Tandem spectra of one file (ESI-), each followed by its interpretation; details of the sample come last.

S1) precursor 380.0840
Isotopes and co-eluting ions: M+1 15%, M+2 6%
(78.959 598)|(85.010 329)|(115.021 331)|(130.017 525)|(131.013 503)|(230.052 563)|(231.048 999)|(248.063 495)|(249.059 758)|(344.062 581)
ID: Losses from the precursor: 2 H2O to 344.062. Formula candidates: C16H19N3O4PS- (score 0.39, explains 87%). tR 45 s. Energy setting: 35.

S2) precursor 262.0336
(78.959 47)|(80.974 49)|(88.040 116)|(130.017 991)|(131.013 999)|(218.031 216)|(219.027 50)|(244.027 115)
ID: Best ion formula, uncertain: C5H13NO9P-. Another ion of the same compound would help confirm this. Much of the strong signal is not assigned to this ion. tR 47 s. Energy setting: 35.

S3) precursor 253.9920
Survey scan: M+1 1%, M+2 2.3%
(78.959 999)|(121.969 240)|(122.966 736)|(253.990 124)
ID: Reads as inorganic or metal-containing ion. (p = 0.80). tR 47 s. Energy setting: 35.

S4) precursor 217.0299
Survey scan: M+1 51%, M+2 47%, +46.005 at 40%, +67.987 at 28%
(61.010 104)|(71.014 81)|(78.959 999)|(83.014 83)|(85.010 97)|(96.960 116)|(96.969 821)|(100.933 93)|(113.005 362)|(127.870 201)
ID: [M-H]- of C5H13O7P; best candidate, uncertain: 2-C-Methylerythritol 4-phosphate, CC(O)(CO)C(O)COP(=O)(O)O. The selected precursor is its M+2 isotope peak. (p = 0.51). tR 48 s. Energy setting: 35.

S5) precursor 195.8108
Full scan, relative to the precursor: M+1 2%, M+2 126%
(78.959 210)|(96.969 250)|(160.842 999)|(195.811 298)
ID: Reads as inorganic or metal-containing ion. (p = 0.80). tR 48 s. Energy setting: 35.

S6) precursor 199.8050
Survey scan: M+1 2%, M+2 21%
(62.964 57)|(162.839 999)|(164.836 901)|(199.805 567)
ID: Reads as inorganic or metal-containing ion. A better scan would help confirm this. (p = 0.78). tR 50 s. Energy setting: 35.

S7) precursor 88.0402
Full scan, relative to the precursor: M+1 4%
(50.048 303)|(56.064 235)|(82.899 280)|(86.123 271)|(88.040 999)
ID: Best ion formula, uncertain: C3H6NO2-. May be an in-source fragment. tR 50 s. Energy setting: 35.

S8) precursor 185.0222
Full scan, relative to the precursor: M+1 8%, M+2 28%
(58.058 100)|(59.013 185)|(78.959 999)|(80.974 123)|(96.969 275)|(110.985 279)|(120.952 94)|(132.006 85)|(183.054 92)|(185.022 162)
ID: Reads as inorganic or metal-containing ion. (p = 0.80). tR 51 s. Energy setting: 35.

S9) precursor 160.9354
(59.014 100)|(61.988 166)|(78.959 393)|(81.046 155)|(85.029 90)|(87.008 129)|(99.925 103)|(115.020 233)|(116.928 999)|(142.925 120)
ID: Unknown. The spectrum may be mixed. tR 51 s. Energy setting: 35.

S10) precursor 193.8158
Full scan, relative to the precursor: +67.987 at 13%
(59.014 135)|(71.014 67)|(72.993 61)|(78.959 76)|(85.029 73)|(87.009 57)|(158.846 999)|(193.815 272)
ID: Not annotated. tR 51 s. Energy setting: 35.

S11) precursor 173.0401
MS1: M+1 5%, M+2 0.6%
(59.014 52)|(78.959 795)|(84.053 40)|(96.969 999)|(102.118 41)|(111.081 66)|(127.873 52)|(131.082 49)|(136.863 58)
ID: Reads as inorganic or metal-containing ion. (p = 0.80). tR 52 s. Energy setting: 35.

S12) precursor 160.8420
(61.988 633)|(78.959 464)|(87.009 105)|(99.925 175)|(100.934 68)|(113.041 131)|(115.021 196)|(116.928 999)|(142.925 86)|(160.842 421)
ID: Not annotated. The spectrum may be mixed. tR 52 s. Energy setting: 35.

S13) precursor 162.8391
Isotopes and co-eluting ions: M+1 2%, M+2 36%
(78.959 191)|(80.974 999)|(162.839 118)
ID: Reads as inorganic or metal-containing ion. (p = 0.80). tR 52 s. Energy setting: 35.

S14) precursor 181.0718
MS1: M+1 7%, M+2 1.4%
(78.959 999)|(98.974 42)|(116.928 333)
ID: Best ion formula, uncertain: C6H13O6-. Much of the strong signal is not assigned to this ion. tR 54 s. Energy setting: 35.

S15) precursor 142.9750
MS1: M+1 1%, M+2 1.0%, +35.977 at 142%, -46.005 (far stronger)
(78.959 999) O3P- (loss of CH2O2 + H2O)|(96.969 699) H2O4P- (loss of CH2O2)
ID: Best ion formula, uncertain: CH4O6P-. (p = 0.87). tR 54 s. Energy setting: 35.

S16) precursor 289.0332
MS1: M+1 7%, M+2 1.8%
(57.034 56) C3H5O-|(59.014 49) C2H3O2-|(71.014 46) C3H3O2-|(78.959 397) O3P-|(87.008 345) C3H3O3-|(96.960 157)|(96.969 999) H2O4P- (loss of C7H12O6)|(129.019 103) C5H5O4- (loss of C2H9O6P)|(147.030 72) C5H7O5- (loss of C2H7O5P)|(199.001 48) C4H8O7P- (loss of C3H6O3)
ID: [M-H]- of C7H15O10P; best candidate, uncertain: Sedoheptulose 7-phosphate, O=C(CO)C(O)C(O)C(O)C(O)COP(=O)(O)O. Class: Organooxygen compounds. (p = 0.54). tR 54 s. Energy setting: 35.
Structure candidates for C7H15O10P [M-H]-, most likely first: Sedoheptulose 7-phosphate, O=C(CO)C(O)C(O)C(O)C(O)COP(=O)(O)O, p=54% | O=P(O)(O)OCC1OC(O)(CO)C(O)C(O)C1O, p=5% | something else, p=41%

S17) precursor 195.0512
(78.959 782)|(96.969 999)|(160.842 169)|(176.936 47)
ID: Best ion formula, uncertain: C6H11O7-. Much of the strong signal is not assigned to this ion. The spectrum may be mixed. tR 54 s. Energy setting: 35.

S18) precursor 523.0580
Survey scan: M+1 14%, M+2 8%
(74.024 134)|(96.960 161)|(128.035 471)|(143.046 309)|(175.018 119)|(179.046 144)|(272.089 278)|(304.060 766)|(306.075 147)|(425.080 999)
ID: Losses from the precursor: H3PO4 to 425.080. tR 54 s. Energy setting: 35.

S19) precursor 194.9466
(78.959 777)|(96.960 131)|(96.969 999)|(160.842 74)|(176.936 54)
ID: Reads as inorganic or metal-containing ion. (p = 0.80). tR 55 s. Energy setting: 35.

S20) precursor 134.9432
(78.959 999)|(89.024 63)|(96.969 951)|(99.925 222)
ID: Reads as inorganic or metal-containing ion. (p = 0.80) The spectrum may be mixed. tR 55 s. Energy setting: 35.

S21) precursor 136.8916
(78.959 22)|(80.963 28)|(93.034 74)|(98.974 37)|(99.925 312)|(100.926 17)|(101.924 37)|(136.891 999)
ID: Reads as inorganic or metal-containing ion. (p = 0.80). tR 56 s. Energy setting: 35.

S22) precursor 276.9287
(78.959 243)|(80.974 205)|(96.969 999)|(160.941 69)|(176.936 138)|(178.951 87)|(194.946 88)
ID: Reads as inorganic or metal-containing ion. (p = 0.80). tR 56 s. Energy setting: 35.

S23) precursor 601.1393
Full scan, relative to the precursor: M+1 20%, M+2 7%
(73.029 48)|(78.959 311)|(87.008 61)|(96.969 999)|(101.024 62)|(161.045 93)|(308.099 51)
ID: Formula candidates: C19H30N4O16P- (score 0.47, explains 97%). tR 56 s. Energy setting: 35.

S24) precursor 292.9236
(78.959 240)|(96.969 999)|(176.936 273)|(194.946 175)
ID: Reads as inorganic or metal-containing ion. (p = 0.80). tR 57 s. Energy setting: 35.

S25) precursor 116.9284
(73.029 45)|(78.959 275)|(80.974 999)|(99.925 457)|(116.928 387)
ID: Reads as inorganic or metal-containing ion. (p = 0.80). tR 57 s. Energy setting: 35.

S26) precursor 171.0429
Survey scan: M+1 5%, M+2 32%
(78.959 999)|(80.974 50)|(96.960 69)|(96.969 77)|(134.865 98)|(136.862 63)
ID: Reads as inorganic or metal-containing ion. (p = 0.80). tR 57 s. Energy setting: 35.

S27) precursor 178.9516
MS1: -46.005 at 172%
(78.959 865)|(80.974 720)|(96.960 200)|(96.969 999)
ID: Reads as inorganic or metal-containing ion. (p = 0.80). tR 57 s. Energy setting: 35.

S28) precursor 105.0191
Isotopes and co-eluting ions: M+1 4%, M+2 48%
(56.722 59)|(59.014 244) C2H3O2- (loss of CH2O2)|(70.699 52)|(72.835 52)|(75.008 676) C2H3O3- (loss of CH2O)|(80.218 55)|(81.357 56)|(96.597 59)|(105.019 999) C3H5O4- (precursor)
ID: Ion formula C3H5O4-; adduct and structure open. Class: Organooxygen compounds. (p = 0.99). tR 57 s. Energy setting: 35.

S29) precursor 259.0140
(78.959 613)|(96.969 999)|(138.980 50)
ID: Reads as inorganic or metal-containing ion. (p = 0.80) The spectrum may be mixed. tR 58 s. Energy setting: 35.

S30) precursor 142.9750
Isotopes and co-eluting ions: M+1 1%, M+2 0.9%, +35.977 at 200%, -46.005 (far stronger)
(78.959 999) O3P- (loss of CH2O2 + H2O)|(96.969 748) H2O4P- (loss of CH2O2)
ID: Best ion formula, uncertain: CH4O6P-. (p = 0.87). tR 59 s. Energy setting: 35.

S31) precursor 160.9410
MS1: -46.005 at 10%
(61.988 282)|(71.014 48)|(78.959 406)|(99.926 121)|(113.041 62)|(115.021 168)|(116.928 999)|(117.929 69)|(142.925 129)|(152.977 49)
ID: Reads as inorganic or metal-containing ion. (p = 0.80). tR 60 s. Energy setting: 35.

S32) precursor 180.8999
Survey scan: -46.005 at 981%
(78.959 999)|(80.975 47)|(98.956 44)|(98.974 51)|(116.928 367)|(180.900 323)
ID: Reads as inorganic or metal-containing ion. (p = 0.80). tR 60 s. Energy setting: 35.

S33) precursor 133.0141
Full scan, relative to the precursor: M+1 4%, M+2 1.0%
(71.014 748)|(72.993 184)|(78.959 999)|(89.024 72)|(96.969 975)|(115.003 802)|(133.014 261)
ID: Ion formula C4H5O5-; adduct and structure open. tR 60 s. Energy setting: 35.

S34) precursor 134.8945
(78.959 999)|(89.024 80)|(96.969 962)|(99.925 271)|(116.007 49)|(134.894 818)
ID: Reads as inorganic or metal-containing ion. (p = 0.80). tR 60 s. Energy setting: 35.

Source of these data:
Source: Homo sapiens
Mass spectrometer: Thermo Fusion Tribrid Orbitrap
Clinical group: ulcerative colitis
Material: colon biopsy
Treatment: before FMT-AID
Run details: sample source: Biopsy; chromatography: Reversed phase; ACQUITY UPLC CSH C18 (100 x 1 mm, 1.7 um); factor: Pre-FMT
Data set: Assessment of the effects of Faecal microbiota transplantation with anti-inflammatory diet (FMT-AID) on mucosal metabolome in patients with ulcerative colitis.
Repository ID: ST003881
